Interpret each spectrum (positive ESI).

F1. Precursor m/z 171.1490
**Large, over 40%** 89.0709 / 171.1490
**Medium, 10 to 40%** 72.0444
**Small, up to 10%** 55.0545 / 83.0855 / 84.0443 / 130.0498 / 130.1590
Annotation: [M+H]+ of C9H18N2O; best candidate, uncertain: 3-Cyclohexyl-1,1-dimethylurea, CN(C)C(=O)NC1CCCCC1. Confidence 0.53. Observed at 8.8 min.
Peak formulas, by exact mass: 171.1490 C9H19N2O+ precursor; 89.0709 C3H9N2O+ loss of C6H10; 84.0443 C4H6NO+ loss of C5H13N; 83.0855 C6H11+ loss of C3H8N2O; 72.0444 C3H6NO+ loss of C6H13N
Possible structures for C9H18N2O [M+H]+ (probability): 3-Cyclohexyl-1,1-dimethylurea, CN(C)C(=O)NC1CCCCC1: 53%; something else: 47%

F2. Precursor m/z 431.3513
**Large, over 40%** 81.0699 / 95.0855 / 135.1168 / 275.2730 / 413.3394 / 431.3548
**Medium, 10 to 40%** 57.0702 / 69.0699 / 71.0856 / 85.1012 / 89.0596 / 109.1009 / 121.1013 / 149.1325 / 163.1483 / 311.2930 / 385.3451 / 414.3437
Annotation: Ion formula C28H47O3+; adduct and structure open. Confidence 1.00. Observed at 8.8 min.
Peak formulas, by exact mass: 431.3548 C28H47O3+ precursor; 385.3451 C27H45O+ loss of CH2O2; 275.2730 C20H35+; 163.1483 C12H19+; 149.1325 C11H17+; 135.1168 C10H15+; 121.1013 C9H13+; 109.1009 C8H13+; 95.0855 C7H11+; 85.1012 C6H13+; 81.0699 C6H9+; 71.0856 C5H11+; 69.0699 C5H9+; 57.0702 C4H9+

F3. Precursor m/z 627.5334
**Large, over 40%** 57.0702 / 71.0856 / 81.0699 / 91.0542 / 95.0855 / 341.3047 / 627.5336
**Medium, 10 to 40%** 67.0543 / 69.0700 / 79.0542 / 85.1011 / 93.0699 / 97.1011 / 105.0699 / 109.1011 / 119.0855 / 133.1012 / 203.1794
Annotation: Best ion formula, uncertain: C41H71O4+. Confidence 0.51. Observed at 8.8 min.
Peak formulas, by exact mass: 627.5336 C41H71O4+ precursor; 341.3047 C21H41O3+; 203.1794 C15H23+; 133.1012 C10H13+; 119.0855 C9H11+; 109.1011 C8H13+; 105.0699 C8H9+; 97.1011 C7H13+; 95.0855 C7H11+; 93.0699 C7H9+; 91.0542 C7H7+; 85.1011 C6H13+; 81.0699 C6H9+; 79.0542 C6H7+; 71.0856 C5H11+; 69.0700 C5H9+; 67.0543 C5H7+; 57.0702 C4H9+

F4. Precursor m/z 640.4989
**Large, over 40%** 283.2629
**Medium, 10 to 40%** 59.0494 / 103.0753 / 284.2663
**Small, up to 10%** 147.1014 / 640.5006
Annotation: [M+NH4]+ of C33H66O10; a weak lead is CCCCCCCCCCCCCCCC(=O)OCCOCCOCCOCCOCCOCCOCCOCCOC or something close to it. Confidence 0.64. Observed at 8.8 min.
Peak formulas, by exact mass: 640.5006 C33H70NO10+ precursor; 283.2629 C18H35O2+; 147.1014 C7H15O3+; 103.0753 C5H11O2+; 59.0494 C3H7O+
Possible structures for C33H66O10 [M+NH4]+ (probability): CCCCCCCCCCCCCCCC(=O)OCCOCCOCCOCCOCCOCCOCCOCCOC: 64%; something else: 36%

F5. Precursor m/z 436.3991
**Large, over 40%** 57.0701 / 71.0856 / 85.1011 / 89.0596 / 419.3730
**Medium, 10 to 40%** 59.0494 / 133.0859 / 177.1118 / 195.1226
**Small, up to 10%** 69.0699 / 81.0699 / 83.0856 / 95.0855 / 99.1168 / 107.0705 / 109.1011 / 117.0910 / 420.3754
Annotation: [M+NH4]+ of C24H50O5; a weak lead is 2-[2-[2-(2-hexadecoxyethoxy)ethoxy]ethoxy]ethanol, CCCCCCCCCCCCCCCCOCCOCCOCCOCCO or something close to it. Class: Organooxygen compounds. Confidence 0.52. Observed at 8.8 min.
Peak formulas, by exact mass: 419.3730 C24H51O5+ loss of NH3; 195.1226 C8H19O5+; 117.0910 C6H13O2+; 109.1011 C8H13+; 107.0705 C4H11O3+; 99.1168 C7H15+; 95.0855 C7H11+; 85.1011 C6H13+; 83.0856 C6H11+; 81.0699 C6H9+; 71.0856 C5H11+; 69.0699 C5H9+; 59.0494 C3H7O+; 57.0701 C4H9+
Possible structures for C24H50O5 [M+NH4]+ (probability): 2-[2-[2-(2-hexadecoxyethoxy)ethoxy]ethoxy]ethanol, CCCCCCCCCCCCCCCCOCCOCCOCCOCCO: 41%; something else: 59%

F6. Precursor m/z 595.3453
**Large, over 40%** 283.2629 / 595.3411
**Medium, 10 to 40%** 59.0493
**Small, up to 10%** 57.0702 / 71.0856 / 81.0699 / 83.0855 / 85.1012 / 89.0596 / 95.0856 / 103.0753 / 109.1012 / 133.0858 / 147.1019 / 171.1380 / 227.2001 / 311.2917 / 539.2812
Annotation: Small ions: 171.1380 C10H19O2+, 133.0858 C6H13O3+, 103.0753 C5H11O2+, 95.0856 C7H11+, 89.0596 C4H9O2+, 71.0856 C5H11+, 59.0493 C3H7O+, 57.0702 C4H9+. Tentative formulas, best first: C30H52NaO10+ (score 0.32, explains 94%); C32H51O10+ (score 0.13, explains 89%). Observed at 8.8 min.

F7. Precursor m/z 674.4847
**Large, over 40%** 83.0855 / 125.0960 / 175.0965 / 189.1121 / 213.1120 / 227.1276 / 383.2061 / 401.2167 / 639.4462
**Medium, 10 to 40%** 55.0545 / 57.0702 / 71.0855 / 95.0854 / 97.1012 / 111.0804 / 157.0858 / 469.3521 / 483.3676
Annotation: Best ion formula, uncertain: C36H68NO10+. Observed at 8.9 min.
Peak formulas, by exact mass: 639.4462 C36H63O9+ loss of H2O + NH3; 483.3676 C28H51O6+; 469.3521 C27H49O6+; 401.2167 C20H33O8+; 227.1276 C12H19O4+; 213.1120 C11H17O4+; 189.1121 C9H17O4+; 175.0965 C8H15O4+; 157.0858 C8H13O3+; 125.0960 C8H13O+; 111.0804 C7H11O+; 97.1012 C7H13+; 95.0854 C7H11+; 83.0855 C6H11+; 71.0855 C5H11+; 57.0702 C4H9+; 55.0545 C4H7+

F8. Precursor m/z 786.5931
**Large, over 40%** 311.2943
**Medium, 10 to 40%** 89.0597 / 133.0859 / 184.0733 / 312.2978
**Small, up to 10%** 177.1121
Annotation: [M+NH4]+ of C40H80O13; a weak lead is CCCCCCCCCCCCCCCCCC(=O)OCCOCCOCCOCCOCCOCCOCCOCCOCCOCCOCCO or something close to it. Class: Fatty Acyls. Confidence 0.67. Observed at 8.9 min.
Peak formulas, by exact mass: 311.2943 C20H39O2+; 184.0733 C9H12O4+•; 133.0859 C6H13O3+; 89.0597 C4H9O2+
Possible structures for C40H80O13 [M+NH4]+ (probability): CCCCCCCCCCCCCCCCCC(=O)OCCOCCOCCOCCOCCOCCOCCOCCOCCOCCOCCO: 67%; something else: 33%

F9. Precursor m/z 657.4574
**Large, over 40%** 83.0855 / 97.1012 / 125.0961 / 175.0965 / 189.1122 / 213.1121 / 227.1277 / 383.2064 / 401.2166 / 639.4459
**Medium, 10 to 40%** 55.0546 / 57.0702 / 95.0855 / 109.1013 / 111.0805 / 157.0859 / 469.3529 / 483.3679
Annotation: Best ion formula, uncertain: C36H65O10+. Observed at 8.9 min.
Peak formulas, by exact mass: 639.4459 C36H63O9+ loss of H2O; 483.3679 C28H51O6+; 469.3529 C27H49O6+; 401.2166 C20H33O8+; 383.2064 C20H31O7+; 227.1277 C12H19O4+; 213.1121 C11H17O4+; 189.1122 C9H17O4+; 175.0965 C8H15O4+; 157.0859 C8H13O3+; 125.0961 C8H13O+; 111.0805 C7H11O+; 109.1013 C8H13+; 97.1012 C7H13+; 95.0855 C7H11+; 83.0855 C6H11+; 57.0702 C4H9+; 55.0546 C4H7+

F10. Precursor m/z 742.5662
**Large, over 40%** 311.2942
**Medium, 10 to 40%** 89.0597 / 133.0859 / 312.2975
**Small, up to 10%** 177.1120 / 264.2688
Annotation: [M+NH4]+ of C38H76O12; a weak lead is CCCCCCCCCCCCCCCCCC(=O)OCCOCCOCCOCCOCCOCCOCCOCCOCCOCCO or something close to it. Class: Fatty Acyls. Confidence 0.68. Observed at 8.9 min.
Peak formulas, by exact mass: 311.2942 C20H39O2+; 264.2688 C18H34N+; 133.0859 C6H13O3+; 89.0597 C4H9O2+
Possible structures for C38H76O12 [M+NH4]+ (probability): CCCCCCCCCCCCCCCCCC(=O)OCCOCCOCCOCCOCCOCCOCCOCCOCCOCCO: 68%; something else: 32%

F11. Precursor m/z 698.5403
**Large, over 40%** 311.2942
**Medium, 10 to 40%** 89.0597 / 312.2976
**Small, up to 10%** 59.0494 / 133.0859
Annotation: [M+NH4]+ of C36H72O11; probably CCCCCCCCCCCCCCCCCC(=O)OCCOCCOCCOCCOCCOCCOCCOCCOCCO or a near isomer. Class: Fatty Acyls. Confidence 0.74. Observed at 9.0 min.
Peak formulas, by exact mass: 311.2942 C20H39O2+; 133.0859 C6H13O3+; 89.0597 C4H9O2+; 59.0494 C3H7O+
Possible structures for C36H72O11 [M+NH4]+ (probability): CCCCCCCCCCCCCCCCCC(=O)OCCOCCOCCOCCOCCOCCOCCOCCOCCO: 74%; something else: 26%

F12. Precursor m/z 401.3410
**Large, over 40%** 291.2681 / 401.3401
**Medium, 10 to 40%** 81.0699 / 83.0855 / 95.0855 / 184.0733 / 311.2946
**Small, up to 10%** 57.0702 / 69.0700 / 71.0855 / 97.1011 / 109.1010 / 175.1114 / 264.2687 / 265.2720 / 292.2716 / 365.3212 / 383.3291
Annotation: Small ions: 109.1010 C8H13+, 97.1011 C7H13+, 95.0855 C7H11+, 83.0855 C6H11+, 81.0699 C6H9+, 71.0855 C5H11+, 69.0700 C5H9+, 57.0702 C4H9+. Observed at 9.0 min.

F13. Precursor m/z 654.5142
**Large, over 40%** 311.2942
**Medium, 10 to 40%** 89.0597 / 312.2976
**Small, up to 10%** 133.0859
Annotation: [M+NH4]+ of C34H68O10; probably CCCCCCCCCCCCCCCCCC(=O)OCCOCCOCCOCCOCCOCCOCCOCCO or a near isomer. Class: Fatty Acyls. Confidence 0.74. Observed at 9.0 min.
Peak formulas, by exact mass: 311.2942 C20H39O2+
Possible structures for C34H68O10 [M+NH4]+ (probability): CCCCCCCCCCCCCCCCCC(=O)OCCOCCOCCOCCOCCOCCOCCOCCO: 74%; something else: 26%

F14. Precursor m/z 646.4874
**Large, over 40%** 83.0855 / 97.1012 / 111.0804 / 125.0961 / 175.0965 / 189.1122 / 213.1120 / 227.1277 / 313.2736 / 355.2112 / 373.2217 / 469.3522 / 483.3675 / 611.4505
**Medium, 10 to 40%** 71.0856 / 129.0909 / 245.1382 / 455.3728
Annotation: Best ion formula, uncertain: C35H68NO9+. Observed at 9.0 min.
Peak formulas, by exact mass: 611.4505 C35H63O8+ loss of H2O + NH3; 483.3675 C28H51O6+; 469.3522 C27H49O6+; 455.3728 C27H51O5+; 373.2217 C19H33O7+; 355.2112 C19H31O6+; 313.2736 C19H37O3+; 245.1382 C12H21O5+; 227.1277 C12H19O4+; 213.1120 C11H17O4+; 189.1122 C9H17O4+; 175.0965 C8H15O4+; 129.0909 C7H13O2+; 125.0961 C8H13O+; 111.0804 C7H11O+; 97.1012 C7H13+; 83.0855 C6H11+; 71.0856 C5H11+

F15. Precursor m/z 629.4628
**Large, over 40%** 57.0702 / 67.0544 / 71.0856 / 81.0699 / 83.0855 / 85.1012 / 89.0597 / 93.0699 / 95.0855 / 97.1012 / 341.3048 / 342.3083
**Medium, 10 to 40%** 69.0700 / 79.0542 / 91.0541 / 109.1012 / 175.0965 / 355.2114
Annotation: Best ion formula, uncertain: C35H65O9+. Observed at 9.0 min.
Peak formulas, by exact mass: 355.2114 C19H31O6+; 341.3048 C21H41O3+; 175.0965 C8H15O4+; 109.1012 C8H13+; 97.1012 C7H13+; 95.0855 C7H11+; 93.0699 C7H9+; 91.0541 C7H7+; 85.1012 C6H13+; 83.0855 C6H11+; 81.0699 C6H9+; 79.0542 C6H7+; 71.0856 C5H11+; 69.0700 C5H9+; 67.0544 C5H7+; 57.0702 C4H9+

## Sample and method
Source given for the study: built environment
Mass spectrometer: Q Exactive
Material: linoleum surface swab
Setting: office building
Surface location: elevatorFloor
Extract: 50% ethanol
Method: C18 positive ESI Q Exactive Plus
Title: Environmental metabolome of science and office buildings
Keywords: built environment
Repository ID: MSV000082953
